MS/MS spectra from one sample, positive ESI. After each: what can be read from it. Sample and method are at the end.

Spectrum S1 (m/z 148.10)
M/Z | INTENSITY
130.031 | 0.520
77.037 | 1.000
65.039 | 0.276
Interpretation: Reads as inorganic or metal-containing ion. This scan alone may not settle the call. RT 221 s.

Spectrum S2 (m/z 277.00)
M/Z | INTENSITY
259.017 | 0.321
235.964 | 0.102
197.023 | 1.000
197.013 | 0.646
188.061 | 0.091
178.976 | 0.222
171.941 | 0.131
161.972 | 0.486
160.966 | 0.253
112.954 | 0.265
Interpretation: Reads as inorganic or metal-containing ion. This scan alone may not settle the call. RT 219 s.

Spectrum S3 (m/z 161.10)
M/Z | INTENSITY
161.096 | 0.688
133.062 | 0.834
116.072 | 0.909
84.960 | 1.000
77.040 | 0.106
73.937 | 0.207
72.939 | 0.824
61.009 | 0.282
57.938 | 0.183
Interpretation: Reads as inorganic or metal-containing ion. This scan alone may not settle the call. RT 222 s.

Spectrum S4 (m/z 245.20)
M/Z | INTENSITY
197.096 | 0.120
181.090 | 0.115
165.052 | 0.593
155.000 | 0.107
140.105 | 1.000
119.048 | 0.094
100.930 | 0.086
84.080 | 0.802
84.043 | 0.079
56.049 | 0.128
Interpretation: Reads as inorganic or metal-containing ion. This scan alone may not settle the call. RT 222 s.

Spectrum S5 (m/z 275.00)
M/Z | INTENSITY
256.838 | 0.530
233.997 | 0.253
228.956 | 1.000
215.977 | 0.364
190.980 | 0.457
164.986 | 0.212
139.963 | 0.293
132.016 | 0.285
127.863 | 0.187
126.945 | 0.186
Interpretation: Reads as inorganic or metal-containing ion. This scan alone may not settle the call. RT 220 s.

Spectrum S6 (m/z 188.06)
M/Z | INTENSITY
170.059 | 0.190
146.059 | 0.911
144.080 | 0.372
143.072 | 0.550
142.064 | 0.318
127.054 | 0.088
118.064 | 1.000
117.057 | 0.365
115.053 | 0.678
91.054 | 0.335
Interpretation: Reads as inorganic or metal-containing ion. This scan alone may not settle the call. RT 221 s.

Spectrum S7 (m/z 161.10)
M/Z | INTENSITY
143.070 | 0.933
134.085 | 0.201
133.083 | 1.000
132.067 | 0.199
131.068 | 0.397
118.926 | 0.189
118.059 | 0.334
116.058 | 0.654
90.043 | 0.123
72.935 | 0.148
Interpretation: Reads as inorganic or metal-containing ion. This scan alone may not settle the call. RT 219 s.

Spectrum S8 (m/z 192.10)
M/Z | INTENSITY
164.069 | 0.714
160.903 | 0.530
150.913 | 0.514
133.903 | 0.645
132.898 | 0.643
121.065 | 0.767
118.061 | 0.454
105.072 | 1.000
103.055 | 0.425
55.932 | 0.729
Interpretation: Reads as inorganic or metal-containing ion. This scan alone may not settle the call. RT 219 s.

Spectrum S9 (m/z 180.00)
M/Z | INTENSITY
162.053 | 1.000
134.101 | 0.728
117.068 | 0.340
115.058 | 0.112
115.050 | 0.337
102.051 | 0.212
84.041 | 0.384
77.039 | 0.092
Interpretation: Reads as inorganic or metal-containing ion. This scan alone may not settle the call. RT 222 s.

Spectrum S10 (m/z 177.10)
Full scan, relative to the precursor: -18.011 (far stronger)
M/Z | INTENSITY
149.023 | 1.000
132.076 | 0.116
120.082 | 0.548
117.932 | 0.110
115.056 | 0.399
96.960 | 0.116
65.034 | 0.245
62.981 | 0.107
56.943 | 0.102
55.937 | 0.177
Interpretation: Unknown. RT 222 s.

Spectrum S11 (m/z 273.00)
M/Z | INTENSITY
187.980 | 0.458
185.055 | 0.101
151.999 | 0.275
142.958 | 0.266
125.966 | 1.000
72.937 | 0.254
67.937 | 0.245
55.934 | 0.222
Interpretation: Reads as inorganic or metal-containing ion. This scan alone may not settle the call. RT 223 s.

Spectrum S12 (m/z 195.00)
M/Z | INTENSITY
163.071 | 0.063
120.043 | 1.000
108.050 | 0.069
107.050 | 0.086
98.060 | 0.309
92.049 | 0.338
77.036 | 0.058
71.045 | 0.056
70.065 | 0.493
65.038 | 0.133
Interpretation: Reads as inorganic or metal-containing ion. This scan alone may not settle the call. RT 220 s.

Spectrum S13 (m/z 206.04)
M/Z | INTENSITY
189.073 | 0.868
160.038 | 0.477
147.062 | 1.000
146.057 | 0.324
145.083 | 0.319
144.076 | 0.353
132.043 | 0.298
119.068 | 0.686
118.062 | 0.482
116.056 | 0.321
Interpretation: Unknown. RT 221 s.

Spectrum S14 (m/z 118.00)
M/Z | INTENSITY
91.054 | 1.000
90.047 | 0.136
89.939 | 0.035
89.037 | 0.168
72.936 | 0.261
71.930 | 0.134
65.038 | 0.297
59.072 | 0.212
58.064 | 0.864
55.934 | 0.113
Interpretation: Reads as inorganic or metal-containing ion. This scan alone may not settle the call. RT 219 s.

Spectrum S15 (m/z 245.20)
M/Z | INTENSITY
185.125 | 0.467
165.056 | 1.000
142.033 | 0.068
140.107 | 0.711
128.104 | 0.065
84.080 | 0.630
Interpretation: Reads as inorganic or metal-containing ion. This scan alone may not settle the call. RT 220 s.

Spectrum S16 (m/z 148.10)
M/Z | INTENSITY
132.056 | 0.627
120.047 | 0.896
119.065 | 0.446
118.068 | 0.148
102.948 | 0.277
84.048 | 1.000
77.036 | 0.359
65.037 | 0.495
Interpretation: Reads as inorganic or metal-containing ion. This scan alone may not settle the call. RT 218 s.

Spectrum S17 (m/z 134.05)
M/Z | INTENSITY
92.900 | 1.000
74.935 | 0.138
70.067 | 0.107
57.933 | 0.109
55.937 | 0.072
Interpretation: Reads as inorganic or metal-containing ion. This scan alone may not settle the call. RT 221 s.

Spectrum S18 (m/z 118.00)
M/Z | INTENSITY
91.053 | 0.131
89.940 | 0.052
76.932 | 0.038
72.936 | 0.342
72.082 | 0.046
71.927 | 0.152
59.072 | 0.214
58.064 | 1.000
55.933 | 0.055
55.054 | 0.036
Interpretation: Reads as inorganic or metal-containing ion. This scan alone may not settle the call. RT 222 s.

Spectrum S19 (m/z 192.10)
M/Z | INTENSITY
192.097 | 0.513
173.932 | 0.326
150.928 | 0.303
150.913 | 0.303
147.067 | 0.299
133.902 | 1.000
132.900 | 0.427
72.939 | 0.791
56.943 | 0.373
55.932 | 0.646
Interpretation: Reads as inorganic or metal-containing ion. RT 221 s.

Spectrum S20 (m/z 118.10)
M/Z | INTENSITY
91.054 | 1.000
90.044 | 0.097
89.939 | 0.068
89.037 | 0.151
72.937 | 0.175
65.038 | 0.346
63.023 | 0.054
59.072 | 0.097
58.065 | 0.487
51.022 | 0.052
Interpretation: Unassigned. RT 219 s.

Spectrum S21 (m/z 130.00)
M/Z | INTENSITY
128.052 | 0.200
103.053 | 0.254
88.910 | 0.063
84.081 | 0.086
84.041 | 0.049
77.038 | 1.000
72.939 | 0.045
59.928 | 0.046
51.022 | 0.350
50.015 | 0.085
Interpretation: Reads as inorganic or metal-containing ion. This scan alone may not settle the call. RT 219 s.

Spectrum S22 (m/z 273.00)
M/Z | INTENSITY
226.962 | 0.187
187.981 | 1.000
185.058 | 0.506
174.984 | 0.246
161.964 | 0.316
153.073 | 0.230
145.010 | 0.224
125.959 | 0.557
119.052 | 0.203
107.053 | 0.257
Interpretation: Unassigned. RT 220 s.

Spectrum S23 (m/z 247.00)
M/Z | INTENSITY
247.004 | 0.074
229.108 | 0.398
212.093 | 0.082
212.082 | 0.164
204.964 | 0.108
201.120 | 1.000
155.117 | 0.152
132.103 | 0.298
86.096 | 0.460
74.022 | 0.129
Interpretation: Reads as inorganic or metal-containing ion. This scan alone may not settle the call. RT 220 s.

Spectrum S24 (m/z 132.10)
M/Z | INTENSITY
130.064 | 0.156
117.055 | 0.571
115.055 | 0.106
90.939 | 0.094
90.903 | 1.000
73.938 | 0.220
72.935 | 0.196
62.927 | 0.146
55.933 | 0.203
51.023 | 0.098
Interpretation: Not annotated. The spectrum may be mixed. RT 221 s.

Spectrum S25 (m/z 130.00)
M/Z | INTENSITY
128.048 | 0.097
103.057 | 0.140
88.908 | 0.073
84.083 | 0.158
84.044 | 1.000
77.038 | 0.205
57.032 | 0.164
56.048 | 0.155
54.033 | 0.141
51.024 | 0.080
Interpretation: Reads as inorganic or metal-containing ion. This scan alone may not settle the call. RT 222 s.

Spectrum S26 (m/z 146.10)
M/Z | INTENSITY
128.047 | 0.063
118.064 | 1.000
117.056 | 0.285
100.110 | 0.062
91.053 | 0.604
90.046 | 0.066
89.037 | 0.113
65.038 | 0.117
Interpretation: Reads as inorganic or metal-containing ion. This scan alone may not settle the call. RT 219 s.

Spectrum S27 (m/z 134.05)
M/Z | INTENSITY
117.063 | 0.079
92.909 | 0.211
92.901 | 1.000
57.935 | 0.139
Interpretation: Reads as inorganic or metal-containing ion. RT 218 s.

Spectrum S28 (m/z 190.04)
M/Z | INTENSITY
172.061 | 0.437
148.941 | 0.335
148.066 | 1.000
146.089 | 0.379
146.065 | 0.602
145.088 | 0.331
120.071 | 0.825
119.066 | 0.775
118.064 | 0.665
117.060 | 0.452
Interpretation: Reads as inorganic or metal-containing ion. This scan alone may not settle the call. RT 221 s.

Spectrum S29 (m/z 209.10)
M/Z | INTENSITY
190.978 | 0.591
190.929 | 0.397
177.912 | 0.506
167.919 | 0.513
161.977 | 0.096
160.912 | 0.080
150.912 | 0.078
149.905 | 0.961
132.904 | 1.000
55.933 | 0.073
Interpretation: Reads as inorganic or metal-containing ion. RT 220 s.

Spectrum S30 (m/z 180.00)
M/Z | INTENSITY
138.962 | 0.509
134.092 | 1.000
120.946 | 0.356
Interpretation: Reads as inorganic or metal-containing ion. This scan alone may not settle the call. RT 220 s.

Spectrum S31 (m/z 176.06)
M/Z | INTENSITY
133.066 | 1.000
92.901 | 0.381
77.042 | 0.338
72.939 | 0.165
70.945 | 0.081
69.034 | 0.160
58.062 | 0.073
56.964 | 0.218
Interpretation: Reads as inorganic or metal-containing ion. This scan alone may not settle the call. RT 220 s.

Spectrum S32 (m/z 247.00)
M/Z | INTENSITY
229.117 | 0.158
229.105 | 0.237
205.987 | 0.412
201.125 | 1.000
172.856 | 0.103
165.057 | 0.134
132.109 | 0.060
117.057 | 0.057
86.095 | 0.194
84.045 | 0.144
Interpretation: Reads as inorganic or metal-containing ion. This scan alone may not settle the call. RT 223 s.

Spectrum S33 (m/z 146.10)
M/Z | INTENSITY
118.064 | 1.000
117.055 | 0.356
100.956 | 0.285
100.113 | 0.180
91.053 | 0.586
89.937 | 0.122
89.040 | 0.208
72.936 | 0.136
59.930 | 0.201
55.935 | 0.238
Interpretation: Reads as inorganic or metal-containing ion. This scan alone may not settle the call. RT 221 s.

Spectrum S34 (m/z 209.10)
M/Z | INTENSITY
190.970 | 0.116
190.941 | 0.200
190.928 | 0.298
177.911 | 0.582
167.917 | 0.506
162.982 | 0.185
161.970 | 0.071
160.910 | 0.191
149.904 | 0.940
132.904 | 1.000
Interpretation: Reads as inorganic or metal-containing ion. RT 222 s.

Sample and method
Organism or sample type: Mus musculus
MS platform: ABI Sciex 5600 TripleTOF
Study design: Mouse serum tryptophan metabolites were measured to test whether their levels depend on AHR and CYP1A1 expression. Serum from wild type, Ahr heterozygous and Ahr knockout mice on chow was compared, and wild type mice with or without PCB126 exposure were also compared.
This injection: treatment: none (chow diet); material: serum; genotype: wild type
Data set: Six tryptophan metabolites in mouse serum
